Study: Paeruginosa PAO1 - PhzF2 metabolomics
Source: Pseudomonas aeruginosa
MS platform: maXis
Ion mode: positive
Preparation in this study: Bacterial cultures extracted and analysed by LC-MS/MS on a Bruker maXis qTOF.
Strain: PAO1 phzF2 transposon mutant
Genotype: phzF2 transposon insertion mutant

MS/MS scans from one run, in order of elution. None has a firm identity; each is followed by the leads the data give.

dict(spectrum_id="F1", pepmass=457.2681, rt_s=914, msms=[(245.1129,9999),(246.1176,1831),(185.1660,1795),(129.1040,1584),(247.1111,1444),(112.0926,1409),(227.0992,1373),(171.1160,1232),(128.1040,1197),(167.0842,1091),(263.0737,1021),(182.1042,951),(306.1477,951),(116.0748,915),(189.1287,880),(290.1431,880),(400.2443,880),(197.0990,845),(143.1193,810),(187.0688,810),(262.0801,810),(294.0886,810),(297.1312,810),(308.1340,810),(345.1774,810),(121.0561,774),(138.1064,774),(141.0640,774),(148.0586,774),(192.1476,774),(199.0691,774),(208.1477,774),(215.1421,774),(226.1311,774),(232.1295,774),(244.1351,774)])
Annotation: Ion formula probably C21H37N4O7+. Confidence 0.54.
Peaks: m/z 171.1160 C13H15+; m/z 227.0992 C5H15N4O6+; m/z 232.1295 C9H18N3O4+; m/z 245.1129 C10H17N2O5+; m/z 247.1111 C18H15O+; m/z 263.0737 C8H13N3O7+•; m/z 345.1774 C14H25N4O6+; m/z 400.2443 C19H34N3O6+ (loss of C2H3NO)

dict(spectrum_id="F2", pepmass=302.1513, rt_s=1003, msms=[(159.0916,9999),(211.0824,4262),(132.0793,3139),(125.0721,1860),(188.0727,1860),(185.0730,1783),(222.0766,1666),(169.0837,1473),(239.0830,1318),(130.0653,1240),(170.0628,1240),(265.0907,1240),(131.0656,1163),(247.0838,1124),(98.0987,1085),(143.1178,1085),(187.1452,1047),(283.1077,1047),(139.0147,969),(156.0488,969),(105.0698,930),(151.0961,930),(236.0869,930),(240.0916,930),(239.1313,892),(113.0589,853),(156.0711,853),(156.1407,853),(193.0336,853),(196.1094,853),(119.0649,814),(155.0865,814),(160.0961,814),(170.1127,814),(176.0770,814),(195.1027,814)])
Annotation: Low-mass fragments fit 159.0916 C10H11N2+, 130.0653 C9H8N+, 105.0698 C8H9+. Formula: undetermined. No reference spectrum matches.

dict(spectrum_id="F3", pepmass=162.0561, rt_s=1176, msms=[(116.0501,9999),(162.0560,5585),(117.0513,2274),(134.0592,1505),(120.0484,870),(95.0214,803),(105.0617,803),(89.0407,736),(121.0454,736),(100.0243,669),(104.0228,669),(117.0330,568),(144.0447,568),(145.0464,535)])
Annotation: [M+H]+ of C9H7NO2; best candidate, uncertain: 2,4-Quinolinediol, Oc1cc(O)c2ccccc2n1. The call may need more than this one scan. Confidence 0.53.
Peaks: m/z 116.0501 C8H6N+ (loss of CH2O2); m/z 117.0330 C8H5O+ (loss of CH3NO); m/z 134.0592 C8H8NO+ (loss of CO); m/z 144.0447 C9H6NO+ (loss of H2O); m/z 162.0560 C9H8NO2+ (precursor)
Chance of each structure for C9H7NO2 [M+H]+: 2,4-Quinolinediol, Oc1cc(O)c2ccccc2n1 (53%); not listed (47%)

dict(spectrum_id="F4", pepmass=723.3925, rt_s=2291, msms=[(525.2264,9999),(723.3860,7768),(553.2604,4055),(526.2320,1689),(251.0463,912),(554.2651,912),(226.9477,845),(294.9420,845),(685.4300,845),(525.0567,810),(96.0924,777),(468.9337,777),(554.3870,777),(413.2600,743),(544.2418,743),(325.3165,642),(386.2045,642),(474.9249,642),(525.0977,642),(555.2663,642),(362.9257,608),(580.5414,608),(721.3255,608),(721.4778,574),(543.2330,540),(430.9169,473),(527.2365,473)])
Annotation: Ion formula probably C41H51N6O6+. Confidence 0.52.
Peaks: m/z 386.2045 C16H28N5O6+; m/z 413.2600 C28H33N2O+; m/z 543.2330 C29H31N6O5+; m/z 544.2418 C31H34N3O6+; m/z 553.2604 C35H37O6+; m/z 554.3870 C35H48N5O+; m/z 723.3860 C41H51N6O6+ (precursor)

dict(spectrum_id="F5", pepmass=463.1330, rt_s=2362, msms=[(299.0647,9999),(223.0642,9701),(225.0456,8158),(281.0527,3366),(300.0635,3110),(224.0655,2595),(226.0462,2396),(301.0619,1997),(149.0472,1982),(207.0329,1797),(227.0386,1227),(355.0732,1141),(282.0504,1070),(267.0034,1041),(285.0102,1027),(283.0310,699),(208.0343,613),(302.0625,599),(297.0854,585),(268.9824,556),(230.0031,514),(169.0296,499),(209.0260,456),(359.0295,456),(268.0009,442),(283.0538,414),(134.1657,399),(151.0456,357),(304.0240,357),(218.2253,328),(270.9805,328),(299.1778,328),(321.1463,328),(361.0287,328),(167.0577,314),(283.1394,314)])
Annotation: Formula: undetermined. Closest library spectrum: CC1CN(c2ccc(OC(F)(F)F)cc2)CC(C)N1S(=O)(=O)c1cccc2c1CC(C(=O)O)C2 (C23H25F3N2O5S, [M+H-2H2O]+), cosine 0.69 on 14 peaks; too weak to name it.

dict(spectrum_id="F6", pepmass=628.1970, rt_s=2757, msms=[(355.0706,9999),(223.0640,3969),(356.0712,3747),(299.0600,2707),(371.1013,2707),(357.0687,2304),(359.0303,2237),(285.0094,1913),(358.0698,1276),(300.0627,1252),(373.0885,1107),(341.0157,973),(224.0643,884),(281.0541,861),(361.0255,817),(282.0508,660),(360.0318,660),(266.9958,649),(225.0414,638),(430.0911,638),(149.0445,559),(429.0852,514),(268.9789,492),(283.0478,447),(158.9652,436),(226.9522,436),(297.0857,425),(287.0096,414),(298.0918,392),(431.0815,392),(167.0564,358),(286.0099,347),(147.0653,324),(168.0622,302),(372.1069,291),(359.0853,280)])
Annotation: Likely siloxane background ion. Confidence 0.95.

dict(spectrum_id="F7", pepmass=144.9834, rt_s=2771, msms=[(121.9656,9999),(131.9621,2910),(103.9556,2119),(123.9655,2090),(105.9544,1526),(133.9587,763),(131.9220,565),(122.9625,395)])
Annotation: Likely inorganic or metal-containing ion. Confidence 0.80.
